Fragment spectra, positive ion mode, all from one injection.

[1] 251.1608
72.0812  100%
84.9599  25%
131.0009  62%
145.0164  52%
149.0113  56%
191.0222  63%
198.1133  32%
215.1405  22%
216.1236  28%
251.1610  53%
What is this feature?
Ion formula C10H23N2O5+; adduct and structure open. A better scan would help confirm this. Some main peaks are unassigned, so the spectrum may be mixed. Eluted at 13 s.

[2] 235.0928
60.0450  41% = C2H6NO+ (C6H9NO5 lost)
70.0656  56% = C4H8N+ (C4H7NO6 lost)
77.9061  14%
84.0445  33% = C4H6NO+ (C4H9NO5 lost)
106.0501  67% = C3H8NO3+ (C5H7NO3 lost)
110.0714  100%
130.0498  25% = C5H8NO3+ (C3H7NO3 lost)
162.1027  33%
166.0609  20%
207.1242  15%
What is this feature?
Ion C8H15N2O6+, likely [M+H]+ of C8H14N2O6; structure open. Estimated probability 0.97. Eluted at 20 s.
Structure candidates for C8H14N2O6 [M+H]+, most likely first: NC(CCC(=O)NC(CO)C(=O)O)C(=O)O (0.43); H-glu-ser-oh, NC(CCC(=O)O)C(=O)NC(CO)C(=O)O (0.05); other (0.52)

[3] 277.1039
84.0446  43% = C4H6NO+ (C6H11NO6 lost)
102.0550  18% = C4H8NO2+ (C6H9NO5 lost)
121.0399  89% = C6H5N2O+ (C4H12O6 lost)
130.0502  47% = C5H8NO3+ (C5H9NO4 lost)
139.0504  100% = C6H7N2O2+ (C4H10O5 lost)
148.0607  49% = C5H10NO4+ (C5H7NO3 lost)
213.0876  13% = C9H13N2O4+ (CH2O2 + H2O lost)
213.1313  9%
231.1418  19%
259.1375  19%
Annotation?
Ion C10H17N2O7+, likely [M+H]+ of C10H16N2O7; structure open. Class: Carboxylic acids and derivatives. Estimated probability 0.79. Eluted at 20 s.
Structure candidates for C10H16N2O7 [M+H]+, most likely first: .gamma.-Glutamyl-L-glutamic Acid, NC(CCC(=O)NC(CCC(=O)O)C(=O)O)C(=O)O (0.18); Glu-glu, NC(CCC(=O)O)C(=O)NC(CCC(=O)O)C(=O)O (0.03); other (0.79)

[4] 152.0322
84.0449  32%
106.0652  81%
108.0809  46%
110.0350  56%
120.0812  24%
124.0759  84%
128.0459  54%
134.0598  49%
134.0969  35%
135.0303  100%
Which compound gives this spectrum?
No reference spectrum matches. No formula scored well. By mass alone: 135.0303 C5H3N4O+, 110.0350 C4H4N3O+, 84.0449 C4H6NO+. Commonly read as 84.0449 (glutamate or glutamine fragment), though other structures fit. Eluted at 21 s.

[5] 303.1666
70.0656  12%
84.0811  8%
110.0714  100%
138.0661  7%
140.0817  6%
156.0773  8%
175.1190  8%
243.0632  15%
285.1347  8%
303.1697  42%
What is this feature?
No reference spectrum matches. Tentative formulas, best first: C12H23N4O5+, score 0.36. By mass alone: 156.0773 C6H10N3O2+, 140.0817 C6H10N3O+, 138.0661 C6H8N3O+, 110.0714 C5H8N3+, 84.0811 C5H10N+, 70.0656 C4H8N+. Commonly read as 110.0714 (histidine immonium), though other structures fit. Eluted at 26 s.

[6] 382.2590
77.9384  5%
96.9088  6%
99.0444  6% = C5H7O2+
139.1118  14% = C9H15O+
290.2117  37% = C18H28NO2+ (C3H8O3 lost)
308.2212  6%
329.1771  6%
382.2610  100% = C21H36NO5+ precursor
Annotation?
Tentative composition C21H36NO5+. Estimated probability 0.68. Eluted at 203 s.
Structure candidates for C21H35NO5 [M+H]+, most likely first: 2,3-dihydroxypropyl 4-(11-hydroxyundecylamino)benzoate, O=C(OCC(O)CO)c1ccc(NCCCCCCCCCCCO)cc1 (0.42); other (0.58)

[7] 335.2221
57.0705  29% = C4H9+
71.0859  28% = C5H11+
73.0653  6% = C4H9O+
85.1015  24% = C6H13+
89.0599  100%
133.0860  36%
191.1070  19% = C12H15O2+ (C8H16O2 lost)
195.1230  16%
289.1808  9% = C18H25O3+ (C2H6O lost)
335.2223  6% = C20H31O4+ precursor
Which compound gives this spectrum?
Ion C20H31O4+, likely [M+H]+ of C20H30O4; structure open. Estimated probability 0.72. Eluted at 317 s.

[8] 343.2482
77.9860  9%
77.9900  8%
81.0707  6% = C6H9+
95.0857  13% = C7H11+
105.0337  81% = C7H5O+
163.0756  100% = C10H11O2+ (C9H24O3 lost)
204.8423  5%
251.2026  6%
264.2620  5%
311.9574  15%
Best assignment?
Tentative composition C19H35O5+. A better scan would help confirm this. Estimated probability 0.69. Eluted at 323 s.

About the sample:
Species: Homo sapiens
Instrument: Q Exactive
Material: skin swab
Data set: Pharm vs Control Skin study
Keywords: Skin, Metabolomics, Drugs
Repository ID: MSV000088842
